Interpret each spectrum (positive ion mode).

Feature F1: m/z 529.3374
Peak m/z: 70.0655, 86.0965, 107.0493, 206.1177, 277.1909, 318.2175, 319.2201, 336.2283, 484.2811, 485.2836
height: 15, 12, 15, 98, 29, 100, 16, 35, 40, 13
Precursor loses C2H7N to 484.2811. Small ions: 86.0965 C5H12N+, 70.0655 C4H8N+. Commonly read as 70.0655 (proline immonium), though other structures fit. tR 2.8 min.

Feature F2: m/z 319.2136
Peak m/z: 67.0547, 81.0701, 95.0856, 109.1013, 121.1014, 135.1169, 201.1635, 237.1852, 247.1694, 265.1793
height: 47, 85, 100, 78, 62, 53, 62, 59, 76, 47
Small ions: 135.1169 C10H15+, 109.1013 C8H13+, 95.0856 C7H11+, 81.0701 C6H9+, 67.0547 C5H7+. tR 3.2 min.

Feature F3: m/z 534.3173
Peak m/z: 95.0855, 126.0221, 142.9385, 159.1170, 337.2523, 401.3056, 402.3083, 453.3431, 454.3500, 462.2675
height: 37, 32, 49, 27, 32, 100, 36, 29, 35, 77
Precursor loses HPO3 to 454.3500. Small ions: 159.1170 C12H15+, 95.0855 C7H11+. tR 3.6 min.

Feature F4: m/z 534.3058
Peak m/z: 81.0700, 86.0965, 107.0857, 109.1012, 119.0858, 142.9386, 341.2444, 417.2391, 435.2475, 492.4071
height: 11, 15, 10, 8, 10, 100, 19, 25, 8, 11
Small ions: 119.0858 C9H11+, 109.1012 C8H13+, 107.0857 C8H11+, 86.0965 C5H12N+, 81.0700 C6H9+. Commonly read as 86.0965 (leucine or isoleucine immonium), though other structures fit. tR 3.7 min.

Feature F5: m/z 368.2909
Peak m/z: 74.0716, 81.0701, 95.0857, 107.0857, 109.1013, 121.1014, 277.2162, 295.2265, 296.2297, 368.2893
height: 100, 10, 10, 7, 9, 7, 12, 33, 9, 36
Ion formula probably C20H38N3O3+. (p = 0.70). tR 4.1 min.
Peak assignments: 368.2893 = C20H38N3O3+ (precursor); 295.2265 = C18H31O3+ (loss of C2H7N3); 277.2162 = C18H29O2+ (loss of C2H9N3O); 109.1013 = C8H13+; 107.0857 = C8H11+; 95.0857 = C7H11+; 81.0701 = C6H9+
Possible structures for C20H37N3O3 [M+H]+ (probability): C=C(CCCO)C1CCC(C)(O)C2CCC(O)(CCNC(=N)NC)C2C1 23%; other 77%

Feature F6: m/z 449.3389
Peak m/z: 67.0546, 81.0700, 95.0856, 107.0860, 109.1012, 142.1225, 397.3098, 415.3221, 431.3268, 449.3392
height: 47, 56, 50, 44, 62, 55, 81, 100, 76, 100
Ion formula probably C26H45N2O4+. A better scan would help confirm this. (p = 0.90). tR 4.1 min.
Peak assignments: 449.3392 = C26H45N2O4+ (precursor); 431.3268 = C26H43N2O3+ (loss of H2O); 142.1225 = C8H16NO+; 109.1012 = C8H13+; 107.0860 = C8H11+; 95.0856 = C7H11+; 81.0700 = C6H9+; 67.0546 = C5H7+

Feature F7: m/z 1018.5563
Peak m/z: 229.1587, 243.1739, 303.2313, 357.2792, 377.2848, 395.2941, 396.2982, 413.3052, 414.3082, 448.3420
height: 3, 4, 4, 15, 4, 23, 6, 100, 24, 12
Ion formula probably C50H84NO20+. Class: Steroids and steroid derivatives. (p = 0.61). tR 4.2 min.
Peak assignments: 448.3420 = C27H46NO4+; 413.3052 = C27H41O3+; 395.2941 = C27H39O2+; 377.2848 = C27H37O+; 357.2792 = C24H37O2+; 243.1739 = C17H23O+

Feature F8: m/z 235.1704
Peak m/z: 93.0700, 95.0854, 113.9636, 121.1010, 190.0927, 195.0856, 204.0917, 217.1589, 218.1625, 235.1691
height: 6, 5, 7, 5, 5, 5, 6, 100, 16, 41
[M+H]+ of C15H22O2; a weak lead is Valerenic acid, CC(=CC1CCC(C)C2CCC(C)=C12)C(=O)O or something close to it. (p = 0.56). tR 4.3 min.
Peak assignments: 235.1691 = C15H23O2+ (precursor); 217.1589 = C15H21O+ (loss of H2O); 95.0854 = C7H11+ (loss of C8H12O2); 93.0700 = C7H9+ (loss of C8H14O2)
Possible structures for C15H22O2 [M+H]+ (probability): Valerenic acid, CC(=CC1CCC(C)C2CCC(C)=C12)C(=O)O 42%; other 58%

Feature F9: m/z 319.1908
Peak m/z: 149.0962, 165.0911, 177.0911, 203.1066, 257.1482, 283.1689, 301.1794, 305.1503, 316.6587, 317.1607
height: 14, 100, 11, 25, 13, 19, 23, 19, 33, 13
Likely formula C19H26O4 ([M+H]+, ion C19H27O4+). (p = 0.83). tR 4.3 min.
Peak assignments: 301.1794 = C19H25O3+ (loss of H2O); 283.1689 = C19H23O2+ (loss of 2 H2O); 203.1066 = C13H15O2+ (loss of C6H12O2); 177.0911 = C11H13O2+ (loss of C8H14O2); 165.0911 = C10H13O2+ (loss of C9H14O2); 149.0962 = C10H13O+ (loss of C9H14O3)

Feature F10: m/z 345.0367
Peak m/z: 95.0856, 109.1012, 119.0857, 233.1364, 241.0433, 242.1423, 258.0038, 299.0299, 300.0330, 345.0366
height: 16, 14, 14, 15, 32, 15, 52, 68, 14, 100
Likely formula C16H12N2O3S2 ([M+H]+, ion C16H13N2O3S2+). tR 4.3 min.

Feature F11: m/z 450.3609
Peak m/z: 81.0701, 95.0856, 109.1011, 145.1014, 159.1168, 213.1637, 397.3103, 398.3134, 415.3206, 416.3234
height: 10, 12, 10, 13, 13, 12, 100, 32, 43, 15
Likely formula C27H44O4 ([M+NH4]+, ion C27H48NO4+). Class: Steroids and steroid derivatives. (p = 0.90). tR 4.3 min.
Peak assignments: 415.3206 = C27H43O3+ (loss of H2O + NH3); 397.3103 = C27H41O2+ (loss of 2 H2O + NH3); 213.1637 = C16H21+; 159.1168 = C12H15+; 145.1014 = C11H13+; 109.1011 = C8H13+; 95.0856 = C7H11+; 81.0701 = C6H9+
Possible structures for C27H44O4 [M+NH4]+ (probability): 3beta,7alpha-Dihydroxy-5-cholestenoate, CC(CCCC(C)C1CCC2C3C(O)C=C4CC(O)CCC4(C)C3CCC12C)C(=O)O 17%; CC(CCCC(C)C1CCC2C3=CCC4CC(O)CCC4(C)C3CC(O)C21C)C(=O)O (in silico) 3%; other 80%

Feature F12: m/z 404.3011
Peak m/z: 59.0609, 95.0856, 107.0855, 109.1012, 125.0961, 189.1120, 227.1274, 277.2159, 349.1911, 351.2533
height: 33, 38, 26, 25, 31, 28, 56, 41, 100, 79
Likely formula C21H38O6 ([M+NH4]+, ion C21H42NO6+). (p = 0.94). tR 4.4 min.
Peak assignments: 351.2533 = C21H35O4+ (loss of 2 H2O + NH3); 277.2159 = C18H29O2+ (loss of C3H13NO4); 189.1120 = C9H17O4+; 125.0961 = C8H13O+; 109.1012 = C8H13+; 107.0855 = C8H11+; 95.0856 = C7H11+

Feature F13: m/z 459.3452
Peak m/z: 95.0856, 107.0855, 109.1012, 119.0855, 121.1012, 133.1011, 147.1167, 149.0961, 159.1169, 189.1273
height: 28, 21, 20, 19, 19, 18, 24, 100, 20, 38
Ion formula probably C29H47O4+. (p = 0.74). tR 4.4 min.
Peak assignments: 189.1273 = C13H17O+; 159.1169 = C12H15+; 149.0961 = C10H13O+; 147.1167 = C11H15+; 119.0855 = C9H11+; 109.1012 = C8H13+; 107.0855 = C8H11+; 95.0856 = C7H11+

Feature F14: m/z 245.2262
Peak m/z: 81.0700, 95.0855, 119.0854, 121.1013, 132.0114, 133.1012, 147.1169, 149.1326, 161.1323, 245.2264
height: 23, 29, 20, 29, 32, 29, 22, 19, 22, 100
The ion is C18H29+. (p = 1.00). tR 4.5 min.
Peak assignments: 245.2264 = C18H29+ (precursor); 161.1323 = C12H17+ (loss of C6H12); 149.1326 = C11H17+ (loss of C7H12); 147.1169 = C11H15+ (loss of C7H14); 119.0854 = C9H11+ (loss of C9H18); 95.0855 = C7H11+ (loss of C11H18); 81.0700 = C6H9+ (loss of C12H20)
Possible structures for C18H30O [M+H-H2O]+ (probability): octadeca-7,9,12,15-tetraen-6-ol, CCC=CCC=CCC=CC=CC(O)CCCCC 44%; octadeca-3,6,10,12-tetraen-9-ol, CCC=CCC=CCC(O)C=CC=CCCCCC 6%; octadeca-4,6,9,12-tetraen-3-ol, CCCCCC=CCC=CCC=CC=CC(O)CC 4%; other 46%

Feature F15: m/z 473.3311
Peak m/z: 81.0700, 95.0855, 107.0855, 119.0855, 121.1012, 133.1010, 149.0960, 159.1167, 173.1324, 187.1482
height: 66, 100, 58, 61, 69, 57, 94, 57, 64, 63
Small ions: 173.1324 C13H17+, 159.1167 C12H15+, 119.0855 C9H11+, 107.0855 C8H11+, 95.0855 C7H11+, 81.0700 C6H9+. tR 4.5 min.

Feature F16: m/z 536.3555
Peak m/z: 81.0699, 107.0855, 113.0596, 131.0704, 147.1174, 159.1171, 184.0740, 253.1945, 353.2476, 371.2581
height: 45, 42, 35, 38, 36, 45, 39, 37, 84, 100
Small ions: 159.1171 C12H15+, 147.1174 C11H15+, 107.0855 C8H11+, 81.0699 C6H9+. tR 4.6 min.

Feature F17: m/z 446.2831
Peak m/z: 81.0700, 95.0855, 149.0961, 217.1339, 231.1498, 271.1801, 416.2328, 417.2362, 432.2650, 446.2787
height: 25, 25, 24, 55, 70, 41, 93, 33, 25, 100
Small ions: 95.0855 C7H11+, 81.0700 C6H9+. tR 4.7 min.

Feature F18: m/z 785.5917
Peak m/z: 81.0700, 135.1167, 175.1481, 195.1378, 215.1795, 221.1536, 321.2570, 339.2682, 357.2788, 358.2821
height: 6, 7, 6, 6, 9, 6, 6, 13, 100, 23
The ion is C48H81O8+. A better scan would help confirm this. (p = 0.98). tR 4.9 min.
Peak assignments: 357.2788 = C24H37O2+; 339.2682 = C24H35O+; 321.2570 = C24H33+; 221.1536 = C14H21O2+; 215.1795 = C16H23+; 195.1378 = C12H19O2+; 175.1481 = C13H19+; 135.1167 = C10H15+; 81.0700 = C6H9+
Possible structures for C24H40O4 [2M+H]+ (probability): Hyodeoxycholic acid, CC(CCC(=O)O)C1CCC2C3CC(O)C4CC(O)CCC4(C)C3CCC12C 30%; ChenoDeoxyCholic acid, CC(CCC(=O)O)C1CCC2C3C(O)CC4CC(O)CCC4(C)C3CCC12C 11%; CC(CCC(=O)O)C1CCC2C3CCC4CC(O)CCC4(C)C3C(O)CC12C 3%; other 56%

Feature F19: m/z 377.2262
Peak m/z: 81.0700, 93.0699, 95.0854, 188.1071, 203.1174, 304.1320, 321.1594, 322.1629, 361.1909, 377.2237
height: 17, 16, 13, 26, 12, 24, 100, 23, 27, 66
Small ions: 95.0854 C7H11+, 93.0699 C7H9+, 81.0700 C6H9+. tR 5.0 min.

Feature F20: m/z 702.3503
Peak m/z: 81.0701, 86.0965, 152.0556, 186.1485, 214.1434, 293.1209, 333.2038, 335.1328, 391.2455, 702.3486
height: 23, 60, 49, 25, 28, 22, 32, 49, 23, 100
Ranked ion formulas (unconfirmed): C37H52NO12+, score 0.10. Small ions: 86.0965 C5H12N+, 81.0701 C6H9+. Commonly read as 86.0965 (leucine or isoleucine immonium), though other structures fit. tR 5.0 min.

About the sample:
Species: Mus musculus
MS platform: Q Exactive
Study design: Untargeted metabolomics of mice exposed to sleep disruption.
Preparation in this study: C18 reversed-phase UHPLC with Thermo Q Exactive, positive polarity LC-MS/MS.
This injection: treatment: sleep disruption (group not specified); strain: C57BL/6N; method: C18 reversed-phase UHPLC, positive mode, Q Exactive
Project: ONR MouseStudy
Tags: Sleep disruption
